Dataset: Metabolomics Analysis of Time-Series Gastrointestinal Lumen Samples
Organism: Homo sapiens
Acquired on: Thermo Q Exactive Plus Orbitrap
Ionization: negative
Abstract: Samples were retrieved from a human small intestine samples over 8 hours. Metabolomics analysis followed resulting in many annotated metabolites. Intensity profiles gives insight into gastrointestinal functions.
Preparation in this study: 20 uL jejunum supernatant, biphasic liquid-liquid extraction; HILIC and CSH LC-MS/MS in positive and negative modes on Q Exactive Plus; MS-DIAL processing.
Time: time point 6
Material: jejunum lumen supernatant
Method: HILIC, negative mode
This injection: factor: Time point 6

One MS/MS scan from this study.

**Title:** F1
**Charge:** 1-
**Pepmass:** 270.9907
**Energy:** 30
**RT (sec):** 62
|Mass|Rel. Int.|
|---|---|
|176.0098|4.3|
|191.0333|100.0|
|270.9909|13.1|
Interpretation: Ion formula probably C10H7O7S-. Confidence 0.77.
Annotated peaks: 191.0333: C10H7O4- (loss of SO3); 270.9909: C10H7O7S- precursor
Structure candidates for C10H8O7S [M-H]-, most likely first: 7-hydroxy-6-methoxy-2-oxochromene-8-sulfonic acid, COc1cc2ccc(=O)oc2c(S(=O)(=O)O)c1O (24%); something else (76%)
